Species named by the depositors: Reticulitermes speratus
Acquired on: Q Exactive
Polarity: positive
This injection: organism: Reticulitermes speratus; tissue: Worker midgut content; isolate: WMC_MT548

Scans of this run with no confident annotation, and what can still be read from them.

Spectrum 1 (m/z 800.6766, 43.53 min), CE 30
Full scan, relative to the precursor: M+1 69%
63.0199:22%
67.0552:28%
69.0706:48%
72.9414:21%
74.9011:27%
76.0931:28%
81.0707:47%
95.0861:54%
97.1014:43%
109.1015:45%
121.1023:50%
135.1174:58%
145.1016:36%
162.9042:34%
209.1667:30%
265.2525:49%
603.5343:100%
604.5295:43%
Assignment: The ion is C50H90NO6+. Likely class: Glycerolipids. Confidence 0.93.
Peak assignments: 265.2525 C18H33O+; 145.1016 C11H13+; 135.1174 C10H15+; 121.1023 C9H13+; 109.1015 C8H13+; 97.1014 C7H13+; 95.0861 C7H11+; 81.0707 C6H9+; 69.0706 C5H9+; 67.0552 C5H7+

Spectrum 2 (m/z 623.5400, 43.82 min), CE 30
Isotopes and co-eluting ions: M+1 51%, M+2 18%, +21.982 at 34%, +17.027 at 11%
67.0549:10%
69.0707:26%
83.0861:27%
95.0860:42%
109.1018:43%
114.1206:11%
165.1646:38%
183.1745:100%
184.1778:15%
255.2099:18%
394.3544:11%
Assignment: Tentative formulas, best first: C42H71O3+ 0.86. The first would be C42H70O3 as [M+H]+. Assuming C42H71O3+: peaks explained: 183.1745 C12H23O+, 165.1646 C12H21+, 109.1018 C8H13+, 95.0860 C7H11+, 83.0861 C6H11+, 69.0707 C5H9+, 67.0549 C5H7+. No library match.

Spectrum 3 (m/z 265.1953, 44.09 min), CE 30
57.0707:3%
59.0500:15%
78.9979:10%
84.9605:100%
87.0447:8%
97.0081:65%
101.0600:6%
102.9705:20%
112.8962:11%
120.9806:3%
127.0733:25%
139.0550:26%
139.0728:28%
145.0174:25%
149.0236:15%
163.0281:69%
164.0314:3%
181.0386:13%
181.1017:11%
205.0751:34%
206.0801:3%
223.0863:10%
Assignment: No confident formula. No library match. The spectrum may be mixed.

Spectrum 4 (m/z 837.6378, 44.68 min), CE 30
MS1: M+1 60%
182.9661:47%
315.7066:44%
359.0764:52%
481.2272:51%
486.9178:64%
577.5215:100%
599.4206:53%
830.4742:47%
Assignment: Best ion formula, uncertain: C51H90KO6+. Another ion of the same compound would help confirm this. Some main peaks are unassigned, so the spectrum may be mixed.

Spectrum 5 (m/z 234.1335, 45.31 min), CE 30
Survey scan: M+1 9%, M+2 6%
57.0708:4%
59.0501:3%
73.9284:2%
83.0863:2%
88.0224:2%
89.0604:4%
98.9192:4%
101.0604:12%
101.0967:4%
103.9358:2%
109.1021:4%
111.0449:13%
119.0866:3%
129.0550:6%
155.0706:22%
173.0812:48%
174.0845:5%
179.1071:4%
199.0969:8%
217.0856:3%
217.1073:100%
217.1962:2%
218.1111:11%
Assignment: Likely Lactone G (AA-DEG), O=C1CCCCC(=O)OCCOCCO1 or a close isomer (C10H16O5, [M+NH4]+). Confidence 0.81.
Peak assignments: 217.1073 C10H17O5+ (NH3 lost); 199.0969 C10H15O4+ (H2O + NH3 lost); 173.0812 C8H13O4+ (C2H7NO lost); 155.0706 C8H11O3+ (C2H9NO2 lost); 129.0550 C6H9O3+; 111.0449 C6H7O2+; 101.0604 C5H9O2+
Possible structures for C10H16O5 [M+NH4]+ (probability): Lactone G (AA-DEG), O=C1CCCCC(=O)OCCOCCO1 0.43; none of these 0.57

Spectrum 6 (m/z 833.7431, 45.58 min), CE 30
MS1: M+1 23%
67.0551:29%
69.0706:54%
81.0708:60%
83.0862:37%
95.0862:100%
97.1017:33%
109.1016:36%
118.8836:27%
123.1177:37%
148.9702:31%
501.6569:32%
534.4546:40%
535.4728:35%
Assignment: The ion is C52H98NO6+. Likely class: Glycerolipids. What was isolated is the M+1 isotope of that ion. Confidence 0.97.

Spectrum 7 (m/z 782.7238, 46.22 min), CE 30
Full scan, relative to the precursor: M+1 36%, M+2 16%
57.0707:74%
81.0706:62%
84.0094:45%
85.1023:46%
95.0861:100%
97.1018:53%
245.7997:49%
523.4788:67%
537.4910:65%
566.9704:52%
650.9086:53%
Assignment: Best ion formula, uncertain: C48H96NO6+.
Peak assignments: 97.1018 C7H13+; 95.0861 C7H11+; 85.1023 C6H13+; 81.0706 C6H9+; 57.0707 C4H9+

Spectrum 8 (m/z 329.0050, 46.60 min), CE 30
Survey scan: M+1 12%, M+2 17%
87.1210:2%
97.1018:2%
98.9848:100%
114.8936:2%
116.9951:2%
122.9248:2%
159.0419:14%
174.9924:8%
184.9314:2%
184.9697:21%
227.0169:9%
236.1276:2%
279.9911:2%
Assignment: Tentative formulas, best first: C9H10N2NaO8S+ 0.10. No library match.

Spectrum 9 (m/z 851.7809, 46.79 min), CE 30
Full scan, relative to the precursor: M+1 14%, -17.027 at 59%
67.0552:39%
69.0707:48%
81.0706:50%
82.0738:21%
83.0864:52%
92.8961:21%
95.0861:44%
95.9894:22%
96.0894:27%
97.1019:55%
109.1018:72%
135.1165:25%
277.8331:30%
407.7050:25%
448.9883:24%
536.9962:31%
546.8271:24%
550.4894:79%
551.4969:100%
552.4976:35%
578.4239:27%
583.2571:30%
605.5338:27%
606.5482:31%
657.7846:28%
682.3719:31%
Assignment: The ion is C52H103N2O6+. Another ion of the same compound would help confirm this.

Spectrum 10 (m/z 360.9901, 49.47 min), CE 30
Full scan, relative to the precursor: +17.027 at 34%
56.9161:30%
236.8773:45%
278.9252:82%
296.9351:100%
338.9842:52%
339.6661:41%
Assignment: Likely inorganic or metal-containing ion. Confidence 0.80.

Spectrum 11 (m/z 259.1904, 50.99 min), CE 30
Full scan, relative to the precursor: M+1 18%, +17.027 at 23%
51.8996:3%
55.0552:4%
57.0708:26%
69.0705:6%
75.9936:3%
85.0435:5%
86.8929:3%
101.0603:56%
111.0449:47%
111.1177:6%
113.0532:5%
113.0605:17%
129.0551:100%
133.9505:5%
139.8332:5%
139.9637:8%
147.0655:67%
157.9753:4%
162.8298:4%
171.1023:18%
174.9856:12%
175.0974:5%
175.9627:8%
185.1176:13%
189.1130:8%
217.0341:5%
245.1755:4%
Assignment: [M+H]+ of C14H26O4; best candidate, uncertain: dibutyladipate, CCCCOC(=O)CCCCC(=O)OCCCC. Likely class: Fatty Acyls. Confidence 0.54.
Peak assignments: 245.1755 C13H25O4+ (CH2 lost); 189.1130 C9H17O4+ (C5H10 lost); 185.1176 C10H17O3+ (C4H10O lost); 175.0974 C8H15O4+ (C6H12 lost); 171.1023 C9H15O3+ (C5H12O lost); 147.0655 C6H11O4+; 129.0551 C6H9O3+; 113.0605 C6H9O2+; 111.1177 C8H15+; 111.0449 C6H7O2+; 101.0603 C5H9O2+; 69.0705 C5H9+; 57.0708 C4H9+; 55.0552 C4H7+
Possible structures for C14H26O4 [M+H]+ (probability): dibutyladipate, CCCCOC(=O)CCCCC(=O)OCCCC 0.54; Diisobutyl adipate, CC(C)COC(=O)CCCCC(=O)OCC(C)C 0.19; none of these 0.27

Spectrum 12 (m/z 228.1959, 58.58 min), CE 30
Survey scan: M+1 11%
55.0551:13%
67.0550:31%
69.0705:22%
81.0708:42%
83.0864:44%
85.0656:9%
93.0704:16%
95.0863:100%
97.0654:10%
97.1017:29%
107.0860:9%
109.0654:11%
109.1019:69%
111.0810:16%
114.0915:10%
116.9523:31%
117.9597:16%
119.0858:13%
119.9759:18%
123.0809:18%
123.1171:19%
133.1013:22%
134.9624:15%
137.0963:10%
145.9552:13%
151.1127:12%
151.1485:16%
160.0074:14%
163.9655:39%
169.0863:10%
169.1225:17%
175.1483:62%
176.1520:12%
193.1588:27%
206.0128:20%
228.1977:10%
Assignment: C13H26NO2+; most likely C13H25NO2 as [M+H]+. No structure assigned. Confidence 0.81.
Peak assignments: 228.1977 C13H26NO2+ (precursor); 193.1588 C13H21O+ (H2O + NH3 lost); 175.1483 C13H19+ (2 H2O + NH3 lost); 169.1225 C10H17O2+ (C3H9N lost); 151.1485 C11H19+ (C2H7NO2 lost); 151.1127 C10H15O+ (C3H11NO lost); 133.1013 C10H13+ (C3H13NO2 lost); 123.1171 C9H15+; 123.0809 C8H11O+; 119.0858 C9H11+; 114.0915 C6H12NO+; 111.0810 C7H11O+; 109.1019 C8H13+; 109.0654 C7H9O+; 107.0860 C8H11+; 97.1017 C7H13+; 97.0654 C6H9O+; 95.0863 C7H11+; 93.0704 C7H9+; 85.0656 C5H9O+; 83.0864 C6H11+; 81.0708 C6H9+; 69.0705 C5H9+; 67.0550 C5H7+; 55.0551 C4H7+
